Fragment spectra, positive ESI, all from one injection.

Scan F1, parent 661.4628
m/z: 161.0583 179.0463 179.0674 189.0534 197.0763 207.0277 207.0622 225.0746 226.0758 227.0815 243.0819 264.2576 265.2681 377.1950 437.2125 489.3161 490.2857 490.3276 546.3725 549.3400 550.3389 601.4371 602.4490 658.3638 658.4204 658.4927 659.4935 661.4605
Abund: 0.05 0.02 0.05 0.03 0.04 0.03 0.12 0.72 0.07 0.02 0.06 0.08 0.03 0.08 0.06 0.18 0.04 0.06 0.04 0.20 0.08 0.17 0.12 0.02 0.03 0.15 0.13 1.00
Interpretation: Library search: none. Formula candidates: C37H66NaO8+ (77% of fragment height). Mass differences fit C2H4O2 to 601.4371. RT 551 s.

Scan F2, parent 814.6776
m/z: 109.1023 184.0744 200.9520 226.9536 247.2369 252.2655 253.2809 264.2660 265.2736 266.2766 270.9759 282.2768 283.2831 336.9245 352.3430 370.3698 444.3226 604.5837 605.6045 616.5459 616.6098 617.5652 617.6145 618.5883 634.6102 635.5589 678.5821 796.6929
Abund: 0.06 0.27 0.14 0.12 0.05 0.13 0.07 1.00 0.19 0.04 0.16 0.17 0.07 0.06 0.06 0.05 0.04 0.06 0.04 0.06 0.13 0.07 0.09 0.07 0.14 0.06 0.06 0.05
ion: - [C12H10NO+] - - - [C17H34N+] - [C18H34N+] - - - [C18H36NO+] - - - - [C31H42NO+] - - [C36H74NO6+] - [C37H77O6+] [C42H81O2+] [C44H76N+] [C41H80NO3+] [C40H75O5+] [C38H80NO8+] -
Interpretation: Likely formula C47H91NO9 ([M+H]+, ion C47H92NO9+). RT 631 s.

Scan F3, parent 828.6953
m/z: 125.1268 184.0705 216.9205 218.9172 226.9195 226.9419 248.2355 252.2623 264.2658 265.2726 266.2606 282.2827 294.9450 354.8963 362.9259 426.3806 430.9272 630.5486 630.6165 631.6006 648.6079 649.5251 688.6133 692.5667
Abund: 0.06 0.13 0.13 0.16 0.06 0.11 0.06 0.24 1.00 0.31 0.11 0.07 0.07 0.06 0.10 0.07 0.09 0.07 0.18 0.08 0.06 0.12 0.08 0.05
ion: - - - - - - [C17H30N+] - [C18H34N+] - - - - - - - - - [C42H80NO2+] [C42H79O3+] [C45H78NO+] [C36H73O9+] - [C38H78NO9+]
Interpretation: Probably HexCer 42:1;O3, C48H93NO9, as [M+H]+. RT 662 s.

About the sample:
Source given for the study: animalia
MS platform: maXis
Preparation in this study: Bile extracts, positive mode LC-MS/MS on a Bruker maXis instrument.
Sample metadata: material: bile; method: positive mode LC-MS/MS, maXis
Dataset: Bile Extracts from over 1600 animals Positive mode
Keywords: Bile Acids, Animals, Bile Salts
